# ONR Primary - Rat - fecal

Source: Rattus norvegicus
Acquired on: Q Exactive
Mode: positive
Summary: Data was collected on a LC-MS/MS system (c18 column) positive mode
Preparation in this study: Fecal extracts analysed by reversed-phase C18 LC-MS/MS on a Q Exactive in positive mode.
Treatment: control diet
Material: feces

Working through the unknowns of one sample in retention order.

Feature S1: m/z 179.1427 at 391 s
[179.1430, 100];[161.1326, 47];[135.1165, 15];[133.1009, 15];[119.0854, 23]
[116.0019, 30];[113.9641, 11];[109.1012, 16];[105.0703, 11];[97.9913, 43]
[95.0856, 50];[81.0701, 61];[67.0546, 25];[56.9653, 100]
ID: Ion formula C12H19O+; adduct and structure open. (p = 1.00).
Peak assignments: 67.0546: C5H7+ (C7H12O lost); 81.0701: C6H9+ (C6H10O lost); 95.0856: C7H11+ (C5H8O lost); 105.0703: C8H9+ (C4H10O lost); 109.1012: C8H13+ (C4H6O lost); 119.0854: C9H11+ (C3H8O lost); 133.1009: C10H13+ (C2H6O lost); 135.1165: C10H15+ (C2H4O lost); 161.1326: C12H17+ (H2O lost); 179.1430: C12H19O+ (precursor)

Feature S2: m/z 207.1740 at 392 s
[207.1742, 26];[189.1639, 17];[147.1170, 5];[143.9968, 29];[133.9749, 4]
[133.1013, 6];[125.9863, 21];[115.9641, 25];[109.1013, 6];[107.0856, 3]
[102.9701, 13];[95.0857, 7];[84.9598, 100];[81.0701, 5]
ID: Ion formula C14H23O+; adduct and structure open. Much of the strong signal is not assigned to this ion.

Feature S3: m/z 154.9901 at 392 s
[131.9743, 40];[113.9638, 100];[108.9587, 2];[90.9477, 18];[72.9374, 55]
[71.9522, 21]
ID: Reads as inorganic or metal-containing ion. (p = 0.80)

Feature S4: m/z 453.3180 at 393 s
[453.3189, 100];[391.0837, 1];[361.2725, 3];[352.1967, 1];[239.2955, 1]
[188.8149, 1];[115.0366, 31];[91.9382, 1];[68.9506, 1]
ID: C24H46NaO6+; most likely C24H46O6 as [M+Na]+. No structure assigned. (p = 0.70).
Ranked candidates for C24H46O6 [M+Na]+: Sorbitan stearate, CCCCCCCCCCCCCCCCCC(=O)OCC(O)C1OCC(O)C1O: 0.47; other: 0.53
Peak assignments: 115.0366: C3H8NaO3+; 453.3189: C24H46NaO6+ (precursor)

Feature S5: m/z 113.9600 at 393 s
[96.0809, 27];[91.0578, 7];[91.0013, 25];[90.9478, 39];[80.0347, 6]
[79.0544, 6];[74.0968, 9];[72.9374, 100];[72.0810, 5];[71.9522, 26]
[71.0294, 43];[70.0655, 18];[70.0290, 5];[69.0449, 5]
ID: Unassigned.

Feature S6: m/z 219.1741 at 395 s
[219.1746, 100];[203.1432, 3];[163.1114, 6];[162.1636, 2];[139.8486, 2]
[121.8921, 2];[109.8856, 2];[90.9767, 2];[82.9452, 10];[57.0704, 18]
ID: C15H23O+; most likely C15H22O as [M+H]+. No structure assigned. A better scan would help confirm this. (p = 0.72).
Peak assignments: 57.0704: C4H9+ (C11H14O lost); 163.1114: C11H15O+ (C4H8 lost); 203.1432: C14H19O+ (CH4 lost); 219.1746: C15H23O+ (precursor)

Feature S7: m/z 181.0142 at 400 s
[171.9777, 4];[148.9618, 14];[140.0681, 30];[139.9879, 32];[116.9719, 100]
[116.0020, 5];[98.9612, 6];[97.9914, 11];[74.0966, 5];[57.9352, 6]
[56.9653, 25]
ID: Reads as inorganic or metal-containing ion. (p = 0.80)

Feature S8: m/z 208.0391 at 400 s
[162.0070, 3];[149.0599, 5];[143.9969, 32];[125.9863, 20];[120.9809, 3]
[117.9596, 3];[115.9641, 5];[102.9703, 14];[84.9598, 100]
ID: Likely calcium adduct ion: CaC7H10N3O2+. (p = 0.80)

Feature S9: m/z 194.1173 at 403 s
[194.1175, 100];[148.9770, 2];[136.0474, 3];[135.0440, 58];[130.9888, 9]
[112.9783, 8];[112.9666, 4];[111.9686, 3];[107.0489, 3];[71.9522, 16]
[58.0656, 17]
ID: C11H16NO2+; most likely C11H16NO2 as [M]+. No structure assigned. (p = 0.81).
Ranked candidates for C11H16NO2 [M]+: (4-carboxyphenyl)methyl-trimethylazanium, C[N+](C)(C)Cc1ccc(C(=O)O)cc1: 0.48; (3-carboxyphenyl)methyl-trimethylazanium, C[N+](C)(C)Cc1cccc(C(=O)O)c1: 0.03; other: 0.49
Peak assignments: 58.0656: C3H8N+ (C8H8O2 lost); 107.0489: C7H7O+ (C4H9NO lost); 135.0440: C8H7O2+ (C3H9N lost); 194.1175: C11H16NO2+ (precursor)

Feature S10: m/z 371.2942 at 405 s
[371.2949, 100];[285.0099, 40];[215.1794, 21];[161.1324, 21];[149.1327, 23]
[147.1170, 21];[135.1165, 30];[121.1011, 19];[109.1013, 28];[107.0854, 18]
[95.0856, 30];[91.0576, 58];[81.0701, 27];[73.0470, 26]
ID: Ion formula C25H39O2+; adduct and structure open. Likely class: Steroids and steroid derivatives. (p = 1.00).
Peak assignments: 81.0701: C6H9+; 95.0856: C7H11+; 107.0854: C8H11+; 109.1013: C8H13+; 121.1011: C9H13+; 135.1165: C10H15+; 147.1170: C11H15+; 149.1327: C11H17+; 161.1324: C12H17+; 215.1794: C16H23+ (C9H16O2 lost); 371.2949: C25H39O2+ (precursor)

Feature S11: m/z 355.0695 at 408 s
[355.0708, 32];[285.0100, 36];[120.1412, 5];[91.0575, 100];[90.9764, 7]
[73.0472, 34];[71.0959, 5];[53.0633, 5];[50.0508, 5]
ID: Reads as siloxane background ion. (p = 0.95)

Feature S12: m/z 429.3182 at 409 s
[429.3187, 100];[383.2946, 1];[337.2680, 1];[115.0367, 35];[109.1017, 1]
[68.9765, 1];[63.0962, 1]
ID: C22H46NaO6+; most likely C22H46O6 as [M+Na]+. No structure assigned. (p = 0.75).
Peak assignments: 115.0367: C3H8NaO3+; 429.3187: C22H46NaO6+ (precursor)

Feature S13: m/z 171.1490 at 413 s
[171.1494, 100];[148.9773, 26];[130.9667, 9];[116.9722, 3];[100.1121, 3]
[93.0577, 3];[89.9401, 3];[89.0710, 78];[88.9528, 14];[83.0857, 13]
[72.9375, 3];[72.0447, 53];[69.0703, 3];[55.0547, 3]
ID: Tentatively 3-Cyclohexyl-1,1-dimethylurea, CN(C)C(=O)NC1CCCCC1 (C9H18N2O, [M+H]+). (p = 0.58).
Ranked candidates for C9H18N2O [M+H]+: 3-Cyclohexyl-1,1-dimethylurea, CN(C)C(=O)NC1CCCCC1: 0.58; other: 0.42
Peak assignments: 72.0447: C3H6NO+ (C6H13N lost); 83.0857: C6H11+ (C3H8N2O lost); 89.0710: C3H9N2O+ (C6H10 lost); 100.1121: C6H14N+ (C3H5NO lost); 171.1494: C9H19N2O+ (precursor)

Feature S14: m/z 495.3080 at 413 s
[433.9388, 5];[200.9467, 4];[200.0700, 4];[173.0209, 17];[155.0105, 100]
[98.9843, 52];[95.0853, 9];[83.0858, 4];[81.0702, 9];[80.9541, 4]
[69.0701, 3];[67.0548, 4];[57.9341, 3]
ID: C24H48O8P+; most likely C24H47O8P as [M+H]+. No structure assigned. Likely class: Glycerophospholipids. (p = 0.98).
Peak assignments: 81.0702: C6H9+; 83.0858: C6H11+; 95.0853: C7H11+; 98.9843: H4O4P+; 155.0105: C3H8O5P+; 173.0209: C3H10O6P+

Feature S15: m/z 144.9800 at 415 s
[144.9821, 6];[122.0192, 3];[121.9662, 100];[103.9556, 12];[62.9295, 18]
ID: Reads as inorganic or metal-containing ion. A better scan would help confirm this. (p = 0.78)

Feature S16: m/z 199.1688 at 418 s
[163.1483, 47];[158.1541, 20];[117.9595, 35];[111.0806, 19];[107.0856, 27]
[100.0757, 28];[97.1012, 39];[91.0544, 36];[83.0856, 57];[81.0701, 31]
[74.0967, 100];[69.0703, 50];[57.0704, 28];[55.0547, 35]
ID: Ion formula C12H23O2+; adduct and structure open. (p = 1.00).
Ranked candidates: 5-Dodecanolide, CCCCCCCC1CCCC(=O)O1 as [M+H]+: 0.30; 3-hydroxylauric acid, CCCCCCCCCC(O)CC(=O)O as [M+H-H2O]+: 0.03; other: 0.67
Peak assignments: 55.0547: C4H7+ (C8H16O2 lost); 57.0704: C4H9+ (C8H14O2 lost); 69.0703: C5H9+ (C7H14O2 lost); 81.0701: C6H9+ (C6H14O2 lost); 83.0856: C6H11+ (C6H12O2 lost); 91.0544: C7H7+ (C5H16O2 lost); 97.1012: C7H13+ (C5H10O2 lost); 107.0856: C8H11+ (C4H12O2 lost); 111.0806: C7H11O+ (C5H12O lost); 163.1483: C12H19+ (2 H2O lost)

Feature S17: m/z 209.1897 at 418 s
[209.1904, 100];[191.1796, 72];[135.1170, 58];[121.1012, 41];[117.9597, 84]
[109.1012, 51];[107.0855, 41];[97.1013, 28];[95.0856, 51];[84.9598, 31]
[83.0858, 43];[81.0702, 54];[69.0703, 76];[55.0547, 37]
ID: Ion formula C14H25O+; adduct and structure open. Likely class: Fatty Acyls. (p = 1.00).
Peak assignments: 55.0547: C4H7+ (C10H18O lost); 69.0703: C5H9+ (C9H16O lost); 81.0702: C6H9+ (C8H16O lost); 83.0858: C6H11+ (C8H14O lost); 95.0856: C7H11+ (C7H14O lost); 97.1013: C7H13+ (C7H12O lost); 107.0855: C8H11+ (C6H14O lost); 109.1012: C8H13+ (C6H12O lost); 121.1012: C9H13+ (C5H12O lost); 135.1170: C10H15+ (C4H10O lost); 191.1796: C14H23+ (H2O lost); 209.1904: C14H25O+ (precursor)

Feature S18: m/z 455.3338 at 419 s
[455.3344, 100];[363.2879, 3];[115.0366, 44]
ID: C24H48NaO6+; most likely C24H48O6 as [M+Na]+. No structure assigned. (p = 1.00).
Peak assignments: 115.0366: C3H8NaO3+; 455.3344: C24H48NaO6+ (precursor)

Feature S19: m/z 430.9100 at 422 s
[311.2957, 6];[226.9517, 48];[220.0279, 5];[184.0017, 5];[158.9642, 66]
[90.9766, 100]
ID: Reads as inorganic or metal-containing ion. (p = 0.80)

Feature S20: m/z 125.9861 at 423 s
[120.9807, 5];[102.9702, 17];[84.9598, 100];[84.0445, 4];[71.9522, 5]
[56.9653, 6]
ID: Likely calcium adduct ion: CaC3H4NO2+. (p = 0.65)

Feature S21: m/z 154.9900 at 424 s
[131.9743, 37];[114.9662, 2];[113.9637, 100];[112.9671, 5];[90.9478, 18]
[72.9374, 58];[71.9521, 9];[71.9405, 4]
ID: Reads as inorganic or metal-containing ion. (p = 0.80)

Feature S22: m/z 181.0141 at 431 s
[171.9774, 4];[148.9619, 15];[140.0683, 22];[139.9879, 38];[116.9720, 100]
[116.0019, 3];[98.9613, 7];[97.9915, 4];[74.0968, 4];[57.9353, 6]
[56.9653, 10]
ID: Reads as inorganic or metal-containing ion. (p = 0.80)

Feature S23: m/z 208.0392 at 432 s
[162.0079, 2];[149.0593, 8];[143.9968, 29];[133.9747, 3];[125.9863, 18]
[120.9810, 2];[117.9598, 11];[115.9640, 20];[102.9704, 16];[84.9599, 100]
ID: Likely calcium adduct ion: CaC7H10N3O2+. (p = 0.80)

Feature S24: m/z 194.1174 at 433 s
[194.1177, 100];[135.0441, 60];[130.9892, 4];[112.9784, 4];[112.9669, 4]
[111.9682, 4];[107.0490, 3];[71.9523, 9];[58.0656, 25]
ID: C11H16NO2+; most likely C11H16NO2 as [M]+. No structure assigned. (p = 0.81).
Ranked candidates for C11H16NO2 [M]+: (4-carboxyphenyl)methyl-trimethylazanium, C[N+](C)(C)Cc1ccc(C(=O)O)cc1: 0.48; (3-carboxyphenyl)methyl-trimethylazanium, C[N+](C)(C)Cc1cccc(C(=O)O)c1: 0.03; other: 0.49
Peak assignments: 58.0656: C3H8N+ (C8H8O2 lost); 107.0490: C7H7O+ (C4H9NO lost); 135.0441: C8H7O2+ (C3H9N lost); 194.1177: C11H16NO2+ (precursor)

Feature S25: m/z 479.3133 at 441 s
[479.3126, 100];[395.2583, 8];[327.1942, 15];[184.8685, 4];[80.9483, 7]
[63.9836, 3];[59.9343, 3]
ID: Ion formula probably C29H44NaO4+. A better scan would help confirm this. (p = 0.75).
Peak assignments: 395.2583: C26H35O3+ (C3H9NaO lost); 479.3126: C29H44NaO4+ (precursor)

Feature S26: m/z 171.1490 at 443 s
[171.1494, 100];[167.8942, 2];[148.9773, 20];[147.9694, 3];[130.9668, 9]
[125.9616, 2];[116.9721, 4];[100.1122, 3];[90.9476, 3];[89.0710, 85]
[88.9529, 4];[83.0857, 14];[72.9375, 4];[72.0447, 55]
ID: Tentatively 3-Cyclohexyl-1,1-dimethylurea, CN(C)C(=O)NC1CCCCC1 (C9H18N2O, [M+H]+). (p = 0.58).
Ranked candidates for C9H18N2O [M+H]+: 3-Cyclohexyl-1,1-dimethylurea, CN(C)C(=O)NC1CCCCC1: 0.58; other: 0.42
Peak assignments: 72.0447: C3H6NO+ (C6H13N lost); 83.0857: C6H11+ (C3H8N2O lost); 89.0710: C3H9N2O+ (C6H10 lost); 171.1494: C9H19N2O+ (precursor)

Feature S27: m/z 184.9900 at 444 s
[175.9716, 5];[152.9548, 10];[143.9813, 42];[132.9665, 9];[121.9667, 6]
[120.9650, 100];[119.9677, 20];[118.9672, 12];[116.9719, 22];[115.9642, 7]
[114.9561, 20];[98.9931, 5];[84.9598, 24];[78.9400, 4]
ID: Reads as inorganic or metal-containing ion. (p = 0.80)

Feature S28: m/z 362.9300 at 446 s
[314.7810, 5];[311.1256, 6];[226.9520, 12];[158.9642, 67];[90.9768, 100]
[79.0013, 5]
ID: Likely salt cluster ion: C2H9O10SNa6+. (p = 0.97)

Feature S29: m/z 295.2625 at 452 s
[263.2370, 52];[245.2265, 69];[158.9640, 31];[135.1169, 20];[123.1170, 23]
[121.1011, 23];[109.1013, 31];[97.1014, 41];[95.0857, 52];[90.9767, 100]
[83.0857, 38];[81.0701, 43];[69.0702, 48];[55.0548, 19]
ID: C19H35O2+; most likely C19H34O2 as [M+H]+. No structure assigned. (p = 0.70).
Peak assignments: 55.0548: C4H7+; 69.0702: C5H9+; 81.0701: C6H9+; 83.0857: C6H11+; 95.0857: C7H11+; 97.1014: C7H13+ (C12H22O2 lost); 109.1013: C8H13+ (C11H22O2 lost); 121.1011: C9H13+ (C10H22O2 lost); 123.1170: C9H15+ (C10H20O2 lost); 135.1169: C10H15+ (C9H20O2 lost); 245.2265: C18H29+ (CH6O2 lost); 263.2370: C18H31O+ (CH4O lost)
